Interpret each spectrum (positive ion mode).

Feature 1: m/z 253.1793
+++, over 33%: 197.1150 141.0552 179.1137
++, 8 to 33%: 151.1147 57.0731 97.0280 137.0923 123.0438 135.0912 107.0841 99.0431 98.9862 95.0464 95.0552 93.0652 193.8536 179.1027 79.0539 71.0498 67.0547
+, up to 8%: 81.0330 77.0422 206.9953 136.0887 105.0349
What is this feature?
Composition C15H25O3+; not identified further. A better scan would help confirm this. Much of the strong signal is not assigned to this ion. Observed at 27.8 min.

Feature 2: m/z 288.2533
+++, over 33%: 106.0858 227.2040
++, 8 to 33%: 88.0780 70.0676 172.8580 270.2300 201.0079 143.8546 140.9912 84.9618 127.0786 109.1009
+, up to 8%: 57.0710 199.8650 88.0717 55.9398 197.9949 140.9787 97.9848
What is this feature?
Likely Lauryl diethanolamide, CCCCCCCCCCCC(=O)N(CCO)CCO or a close isomer (C16H33NO3, [M+H]+). Much of the strong signal is not assigned to this ion. Observed at 27.7 min.

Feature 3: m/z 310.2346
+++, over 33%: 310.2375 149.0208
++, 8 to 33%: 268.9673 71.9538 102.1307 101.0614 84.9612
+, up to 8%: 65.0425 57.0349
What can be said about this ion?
Composition C16H33NNaO3+; not identified further. Another ion of the same compound would help confirm this. Observed at 27.7 min.

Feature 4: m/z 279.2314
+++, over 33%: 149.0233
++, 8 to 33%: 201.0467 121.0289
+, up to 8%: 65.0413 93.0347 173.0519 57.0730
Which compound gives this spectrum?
Best ion formula, uncertain: C18H31O2+. The call may need more than this one scan. Much of the strong signal is not assigned to this ion. Observed at 28.4 min.

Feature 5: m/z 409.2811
+++, over 33%: 374.2444 [C21H32N3O3+ loss of H2O + NH3] 308.1967 [C16H26N3O3+] 392.2604 392.2425
++, 8 to 33%: 261.0403 207.1129 [C11H15N2O2+] 391.0121
+, up to 8%: 224.1349 363.1073 57.0742 224.1518
What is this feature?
Best ion formula, uncertain: C21H37N4O4+. (p = 0.89). Observed at 28.4 min.
Possible structures for C21H33N3O4 [M+NH4]+ (probability): 0.17 CC(C)(C)C(=O)Nc1cc(NC(=O)C(C)(C)C)c(O)c(NC(=O)C(C)(C)C)c1 (in silico); 0.83 none of these

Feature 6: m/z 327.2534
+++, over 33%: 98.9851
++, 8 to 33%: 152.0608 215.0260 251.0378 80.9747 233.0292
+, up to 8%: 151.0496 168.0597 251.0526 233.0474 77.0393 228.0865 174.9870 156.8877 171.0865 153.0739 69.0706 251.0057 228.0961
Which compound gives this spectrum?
Best ion formula, uncertain: C19H35O4+. Another ion of the same compound would help confirm this. Much of the strong signal is not assigned to this ion. Observed at 28.9 min.

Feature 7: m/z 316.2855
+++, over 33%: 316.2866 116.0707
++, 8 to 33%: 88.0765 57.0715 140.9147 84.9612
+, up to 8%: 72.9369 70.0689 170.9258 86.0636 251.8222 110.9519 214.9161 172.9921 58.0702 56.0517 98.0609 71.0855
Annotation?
Likely formula C18H37NO3 ([M+H]+, ion C18H38NO3+). Observed at 28.8 min.

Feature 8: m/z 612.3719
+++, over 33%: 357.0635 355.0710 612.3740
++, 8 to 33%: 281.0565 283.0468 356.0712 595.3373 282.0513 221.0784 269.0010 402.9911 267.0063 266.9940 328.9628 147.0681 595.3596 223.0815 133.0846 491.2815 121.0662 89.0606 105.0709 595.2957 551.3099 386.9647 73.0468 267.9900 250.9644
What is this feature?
Best ion formula, uncertain: C32H54NO10+. The call may need more than this one scan. Observed at 27.7 min.

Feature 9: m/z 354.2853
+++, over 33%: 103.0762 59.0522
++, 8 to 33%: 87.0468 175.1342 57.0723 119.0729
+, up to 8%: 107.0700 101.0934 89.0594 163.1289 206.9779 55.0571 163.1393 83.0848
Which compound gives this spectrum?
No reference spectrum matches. No confident formula. Fragments with one fitting formula: 107.0700 C4H11O3+, 103.0762 C5H11O2+, 89.0594 C4H9O2+. Observed at 27.8 min.

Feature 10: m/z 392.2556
+++, over 33%: 149.0228 [C8H5O3+] 150.0275
++, 8 to 33%: 308.1943 224.1318 374.2332
+, up to 8%: 57.0742 121.0280 [C7H5O2+] 359.0613 359.0766 167.0300 283.0551 270.9964 122.0315
What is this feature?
Best ion formula, uncertain: C21H34N3O4+. Another ion of the same compound would help confirm this. (p = 0.76). Observed at 28.4 min.

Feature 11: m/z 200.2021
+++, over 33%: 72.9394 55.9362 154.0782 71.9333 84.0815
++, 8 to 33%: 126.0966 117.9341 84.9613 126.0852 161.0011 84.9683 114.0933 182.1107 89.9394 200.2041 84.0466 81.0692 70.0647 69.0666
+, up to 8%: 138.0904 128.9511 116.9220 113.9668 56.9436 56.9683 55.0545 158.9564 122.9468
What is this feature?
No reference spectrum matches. No confident formula. Fragments with one fitting formula: 84.0815 C5H10N+, 70.0647 C4H8N+. Observed at 28.7 min.

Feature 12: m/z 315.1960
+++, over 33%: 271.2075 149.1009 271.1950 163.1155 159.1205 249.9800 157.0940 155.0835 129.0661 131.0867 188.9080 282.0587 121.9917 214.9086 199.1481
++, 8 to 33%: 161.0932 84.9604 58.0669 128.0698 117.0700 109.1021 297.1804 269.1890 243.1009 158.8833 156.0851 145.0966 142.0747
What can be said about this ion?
Best ion formula, uncertain: C20H27O3+. Much of the strong signal is not assigned to this ion. Observed at 28.7 min.

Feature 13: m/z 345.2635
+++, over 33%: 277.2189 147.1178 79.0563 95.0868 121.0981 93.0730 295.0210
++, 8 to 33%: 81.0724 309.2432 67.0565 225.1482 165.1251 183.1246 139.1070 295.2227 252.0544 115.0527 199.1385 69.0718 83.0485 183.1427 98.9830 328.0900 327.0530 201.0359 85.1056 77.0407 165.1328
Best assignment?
Best ion formula, uncertain: C19H37O5+. Much of the strong signal is not assigned to this ion. Observed at 28.9 min.

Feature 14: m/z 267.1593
+++, over 33%: 105.0347 [C7H5O+ benzoyl] 149.0594 [C9H9O2+ (*CCOC(=O)c1ccccc1)]
++, 8 to 33%: 156.8888 77.0392 [C6H5+ phenyl] 184.8837
+, up to 8%: 56.9670 69.0718 67.0576 250.9697 81.0387 57.0775
Annotation?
[M+H]+ of C15H22O4, probably 2-(2-butoxyethoxy)ethyl benzoate, CCCCOCCOCCOC(=O)c1ccccc1. Likely class: Benzene and substituted derivatives. (p = 0.72). Observed at 28.1 min.
Possible structures for C15H22O4 [M+H]+ (probability): 0.72 2-(2-butoxyethoxy)ethyl benzoate, CCCCOCCOCCOC(=O)c1ccccc1; 0.28 none of these

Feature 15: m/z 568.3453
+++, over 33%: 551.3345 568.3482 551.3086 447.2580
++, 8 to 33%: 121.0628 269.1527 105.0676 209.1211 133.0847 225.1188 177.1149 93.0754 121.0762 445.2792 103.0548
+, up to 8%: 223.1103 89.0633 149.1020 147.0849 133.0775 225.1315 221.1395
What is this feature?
Best ion formula, uncertain: C30H50NO9+. The call may need more than this one scan. Observed at 27.7 min.

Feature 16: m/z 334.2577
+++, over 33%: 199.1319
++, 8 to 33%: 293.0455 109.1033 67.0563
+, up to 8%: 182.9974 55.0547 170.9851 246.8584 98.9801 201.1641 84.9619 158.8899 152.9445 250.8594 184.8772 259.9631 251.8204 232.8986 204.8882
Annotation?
Best ion formula, uncertain: C17H36NO5+. A better scan would help confirm this. Much of the strong signal is not assigned to this ion. Observed at 28.3 min.

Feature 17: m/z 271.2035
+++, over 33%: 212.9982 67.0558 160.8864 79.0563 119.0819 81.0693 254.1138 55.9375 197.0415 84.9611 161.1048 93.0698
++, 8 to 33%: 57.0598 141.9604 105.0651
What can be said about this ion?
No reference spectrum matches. No confident formula. Fragments with one fitting formula: 93.0698 C7H9+. Observed at 28.7 min.

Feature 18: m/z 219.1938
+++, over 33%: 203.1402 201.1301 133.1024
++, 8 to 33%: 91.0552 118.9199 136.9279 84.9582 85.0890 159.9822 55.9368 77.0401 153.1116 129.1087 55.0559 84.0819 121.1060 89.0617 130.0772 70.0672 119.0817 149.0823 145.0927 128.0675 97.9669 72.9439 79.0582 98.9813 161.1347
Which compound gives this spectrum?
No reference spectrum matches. No confident formula. Observed at 27.8 min.

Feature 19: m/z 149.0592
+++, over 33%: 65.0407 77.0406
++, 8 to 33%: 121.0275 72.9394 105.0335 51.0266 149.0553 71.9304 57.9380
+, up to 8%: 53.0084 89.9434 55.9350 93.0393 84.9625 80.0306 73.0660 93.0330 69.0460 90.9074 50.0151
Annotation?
Best ion formula, uncertain: C9H9O2+. The call may need more than this one scan. Much of the strong signal is not assigned to this ion. Observed at 28.1 min.

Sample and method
Source given for the study: vinegar
Acquired on: Agilent 5977B,  TripleTOF5600
Sample: material: commercial vinegar
Title: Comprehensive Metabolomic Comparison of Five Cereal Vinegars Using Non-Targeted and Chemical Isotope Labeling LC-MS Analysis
